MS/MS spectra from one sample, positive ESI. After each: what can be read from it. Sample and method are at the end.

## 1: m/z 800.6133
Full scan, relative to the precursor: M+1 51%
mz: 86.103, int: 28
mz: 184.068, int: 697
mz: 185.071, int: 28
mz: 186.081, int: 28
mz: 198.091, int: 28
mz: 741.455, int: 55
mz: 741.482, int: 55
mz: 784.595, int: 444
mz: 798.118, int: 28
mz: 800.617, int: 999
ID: Composition C45H87NO8P+; not identified further. A better scan would help confirm this. RT = 2.4 min

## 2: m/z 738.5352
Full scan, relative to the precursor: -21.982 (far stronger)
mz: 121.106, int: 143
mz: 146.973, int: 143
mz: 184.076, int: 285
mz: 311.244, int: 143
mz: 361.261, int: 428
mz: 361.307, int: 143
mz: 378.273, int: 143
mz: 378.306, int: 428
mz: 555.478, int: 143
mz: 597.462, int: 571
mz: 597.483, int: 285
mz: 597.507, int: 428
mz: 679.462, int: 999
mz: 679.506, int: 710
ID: Probably PC O-32:2, C40H78NO7P, as [M+Na]+. Another ion of the same compound would help confirm this. RT = 2.4 min.
Peak formulas, by exact mass: m/z 679.462 C37H69NaO7P+ (C3H9N lost); m/z 184.076 C12H10NO+

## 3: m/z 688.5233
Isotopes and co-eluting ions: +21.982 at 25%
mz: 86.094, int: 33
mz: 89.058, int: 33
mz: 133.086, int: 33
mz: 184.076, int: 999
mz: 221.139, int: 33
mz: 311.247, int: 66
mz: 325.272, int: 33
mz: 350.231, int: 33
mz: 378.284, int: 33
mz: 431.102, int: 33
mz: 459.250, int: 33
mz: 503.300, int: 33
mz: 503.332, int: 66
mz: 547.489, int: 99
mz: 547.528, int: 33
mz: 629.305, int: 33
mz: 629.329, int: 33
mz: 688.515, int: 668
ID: Ranked ion formulas (unconfirmed): C38H75NO7P+ (score 0.34, explains 71%). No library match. RT = 2.4 min

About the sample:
Sample origin: Homo sapiens
Instrument: ABI Sciex 6600 TripleTOF
Strain: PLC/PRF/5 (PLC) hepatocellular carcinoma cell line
Material: Cultured cells
Genotype: circLARP2 knockout
Run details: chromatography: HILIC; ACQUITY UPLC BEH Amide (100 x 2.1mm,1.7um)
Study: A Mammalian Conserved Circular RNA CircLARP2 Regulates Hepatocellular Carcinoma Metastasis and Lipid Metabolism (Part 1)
